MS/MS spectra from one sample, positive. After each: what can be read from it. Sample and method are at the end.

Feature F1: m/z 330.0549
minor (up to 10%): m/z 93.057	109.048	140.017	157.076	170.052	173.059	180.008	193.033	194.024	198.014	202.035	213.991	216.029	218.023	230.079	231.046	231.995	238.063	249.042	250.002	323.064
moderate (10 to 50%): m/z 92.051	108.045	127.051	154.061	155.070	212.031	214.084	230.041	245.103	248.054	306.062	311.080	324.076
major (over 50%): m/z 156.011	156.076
No formula scored well. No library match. Retention time: 3.8 min.

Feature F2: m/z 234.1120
minor (up to 10%): m/z 156.078	162.090	177.109	188.071 [C11H10NO2+ loss of C2H6O]	190.084	191.095	203.097
moderate (10 to 50%): m/z 163.098	174.092 [C11H12NO+ loss of C2H4O2]	175.097	202.088	205.105	206.079	206.117 [C12H16NO2+ loss of CO]	234.112 [C13H16NO3+ precursor]
major (over 50%): m/z 176.106 [C11H14NO+ loss of C2H2O2]	204.101
Best ion formula, uncertain: C13H16NO3+. This spectrum alone may not be enough to confirm it. Retention time: 1.4 min.

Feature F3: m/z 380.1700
minor (up to 10%): m/z 126.090	163.100	174.091 [C11H12NO+]	175.098	192.096	292.118	313.204	320.150 [C17H22NO5+ loss of C2H4O2]	331.214
moderate (10 to 50%): m/z 191.093 [C8H15O5+ loss of C11H11NO2]	207.121
major (over 50%): m/z 206.116 [C12H16NO2+ loss of C7H10O5]
Likely formula C19H25NO7 ([M+H]+, ion C19H26NO7+). Retention time: 3.5 min.

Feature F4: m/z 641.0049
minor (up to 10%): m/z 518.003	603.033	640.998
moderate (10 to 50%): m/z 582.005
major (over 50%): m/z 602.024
Likely inorganic or metal-containing ion. A better scan would help confirm this. Retention time: 2.1 min.

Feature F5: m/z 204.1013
minor (up to 10%): m/z 174.091	177.110
moderate (10 to 50%): m/z 148.076 [C9H10NO+ loss of C3H4O]	204.101 [C12H14NO2+ precursor]
major (over 50%): m/z 176.106 [C11H14NO+ loss of CO]
Likely formula C12H13NO2 ([M+H]+, ion C12H14NO2+). Retention time: 0.9 min.
Structure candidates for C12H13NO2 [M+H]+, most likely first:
1-ethyl-5-hydroxy-2-methylindole-3-carbaldehyde, CCn1c(C)c(C=O)c2cc(O)ccc21, p=0.37
something else, p=0.63

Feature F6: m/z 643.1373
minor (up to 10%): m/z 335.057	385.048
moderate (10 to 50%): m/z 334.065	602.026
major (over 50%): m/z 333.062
Best ion formula, uncertain: C24H28N8NaO8S2+. Retention time: 3.9 min.

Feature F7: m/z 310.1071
minor (up to 10%): m/z 165.053	182.059 [C12H8NO+ loss of C6H8O3]	183.059	211.059	211.093	240.095
moderate (10 to 50%): m/z 210.054 [C13H8NO2+ loss of C5H8O2]	210.091 [C14H12NO+ loss of C4H4O3]	239.088	283.079	310.107 [C18H16NO4+ precursor]
major (over 50%): m/z 238.086 [C15H12NO2+ loss of C3H4O2]	282.074
Best ion formula, uncertain: C18H16NO4+. Another ion of the same compound would help confirm this. Retention time: 2.9 min.

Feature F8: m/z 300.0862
minor (up to 10%): m/z 184.076 [C12H10NO+ loss of C4H4O4]	186.087	211.057	211.092	213.109	256.096 [C15H14NO3+ loss of CO2]	283.078	300.086 [C16H14NO5+ precursor]
moderate (10 to 50%): m/z 182.059	210.054 [C13H8NO2+ loss of C3H6O3]	210.091 [C14H12NO+ loss of C2H2O4]	212.107 [C14H14NO+ loss of C2O4]	239.088	282.075 [C16H12NO4+ loss of H2O]
major (over 50%): m/z 238.086 [C15H12NO2+ loss of CH2O3]
Likely formula C16H13NO5 ([M+H]+, ion C16H14NO5+). Retention time: 0.8 min.

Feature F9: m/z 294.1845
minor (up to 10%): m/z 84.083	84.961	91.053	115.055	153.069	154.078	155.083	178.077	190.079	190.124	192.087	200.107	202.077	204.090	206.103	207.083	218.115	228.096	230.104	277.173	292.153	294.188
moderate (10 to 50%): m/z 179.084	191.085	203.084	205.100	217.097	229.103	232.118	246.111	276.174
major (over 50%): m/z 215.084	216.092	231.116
Losses from the precursor: H2O to 276.174. No formula scored well. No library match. Retention time: 3.6 min.

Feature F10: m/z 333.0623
minor (up to 10%): m/z 92.051	109.049	127.047 [C3H8N2NaO2+]	149.056 [C4H9N2O4+ loss of C8H5N2NaS]	154.061 [C6H8N3O2+ loss of C6H6NNaO2S]	155.065	157.079	158.007	170.052	177.050 [C9H9N2S+ loss of C3H5N2NaO4]	218.023 [C6H8N3O4S+ loss of C6H6NNa]	230.048	232.000	245.102	246.106	248.055 [C10H8N4O4+•]	252.039	311.078	312.080	324.072	331.215
moderate (10 to 50%): m/z 108.045 [C6H6NO+]	156.011 [C6H6NO2S+ loss of C6H8N3NaO2]	156.075
major (over 50%): m/z 333.062 [C12H14N4NaO4S+ precursor]
The ion is C12H14N4NaO4S+. Likely class: Benzene and substituted derivatives. Retention time: 3.8 min.

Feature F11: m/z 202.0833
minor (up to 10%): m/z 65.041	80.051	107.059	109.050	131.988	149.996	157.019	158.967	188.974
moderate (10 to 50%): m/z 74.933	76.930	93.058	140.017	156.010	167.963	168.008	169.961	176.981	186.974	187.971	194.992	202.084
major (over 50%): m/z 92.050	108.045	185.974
The ion is C10H13NNaO2+. Another ion of the same compound would help confirm this. Much of the strong signal is not assigned to this ion. Retention time: 3.0 min.

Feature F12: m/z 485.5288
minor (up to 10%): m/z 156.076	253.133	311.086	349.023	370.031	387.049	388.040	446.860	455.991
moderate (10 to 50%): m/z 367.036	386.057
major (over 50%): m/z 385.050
Likely inorganic or metal-containing ion. A better scan would help confirm this. Retention time: 3.9 min.

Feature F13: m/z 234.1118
minor (up to 10%): m/z 118.063	120.083	123.102	132.038	132.082 [C9H10N+ loss of C4H6O3]	134.094	136.116	144.079	145.086 [C7H13O3+ loss of C6H3N]	156.981	160.077 [C10H10NO+ loss of C3H6O2]	172.075 [C11H10NO+ loss of C2H6O2]	198.110	206.081 [C11H12NO3+ loss of C2H4]	207.083	207.119	216.103 [C13H14NO2+ loss of H2O]
moderate (10 to 50%): m/z 146.097 [C10H12N+ loss of C3H4O3]	160.112 [C11H14N+ loss of C2H2O3]	188.070 [C11H10NO2+ loss of C2H6O]	188.107 [C12H14NO+ loss of CH2O2]	206.116
major (over 50%): m/z 234.112 [C13H16NO3+ precursor]
Likely formula C13H15NO3 ([M+H]+, ion C13H16NO3+). Retention time: 0.4 min.

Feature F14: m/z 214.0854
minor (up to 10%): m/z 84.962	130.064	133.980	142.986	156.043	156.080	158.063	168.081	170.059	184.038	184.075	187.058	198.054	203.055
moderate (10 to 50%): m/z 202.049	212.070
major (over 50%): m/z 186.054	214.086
Losses from the precursor: C2H4 to 186.054, CH2O to 184.075. Tentative formulas, best first: C13H12NO2+ (score 0.59, explains 38%). If C13H12NO2+: fragment formulas: 198.054 C12H8NO2+, 186.054 C11H8NO2+. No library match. Retention time: 1.0 min.

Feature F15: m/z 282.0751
minor (up to 10%): m/z 183.062	211.058	211.094
moderate (10 to 50%): m/z 182.059 [C12H8NO+ loss of C4H4O3]	210.055 [C13H8NO2+ loss of C3H4O2]	210.091 [C14H12NO+ loss of C2O3]	239.088	282.076 [C16H12NO4+ precursor]
major (over 50%): m/z 238.085 [C15H12NO2+ loss of CO2]
Likely formula C16H11NO4 ([M+H]+, ion C16H12NO4+). Retention time: 0.5 min.

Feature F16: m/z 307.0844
minor (up to 10%): m/z 65.042	92.051	95.062	122.072 [C6H8N3+ loss of C7H7NO3S]	125.090	138.055 [C7H8NO2+ loss of C6H7N3OS]	156.010	205.045	213.108	242.112	263.905	290.010
moderate (10 to 50%): m/z 93.035	96.069	108.045 [C6H6NO+ loss of C7H9N3O2S]	120.044 [C7H6NO+ loss of C6H9N3O2S]	123.080 [C8H11O+ loss of C5H4N4O2S]	136.038 [C5H4N4O+•]	148.051 [C7H6N3O+ loss of C6H9NO2S]	184.006 [C7H6NO3S+ loss of C6H9N3]	186.033 [C6H8N3O2S+ loss of C7H7NO]	241.108 [C13H13N4O+ loss of H2O2S]
major (over 50%): m/z 124.087 [C6H10N3+ loss of C7H5NO3S]	204.043 [C6H10N3O3S+ loss of C7H5N]	307.085 [C13H15N4O3S+ precursor]
[M+H]+ of C13H14N4O3S, probably Cc1cc(C)nc(NS(=O)(=O)c2ccc(NC=O)cc2)n1. Retention time: 2.6 min.
Structure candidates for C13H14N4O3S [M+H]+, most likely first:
Cc1cc(C)nc(NS(=O)(=O)c2ccc(NC=O)cc2)n1, p=0.72
something else, p=0.28

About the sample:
Instrument: impact
Preparation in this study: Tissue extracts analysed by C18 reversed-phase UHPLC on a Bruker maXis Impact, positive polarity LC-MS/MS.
Material: standard mix
Method: C18 RP-UHPLC positive maXis Impact
Run type: standard
Keywords: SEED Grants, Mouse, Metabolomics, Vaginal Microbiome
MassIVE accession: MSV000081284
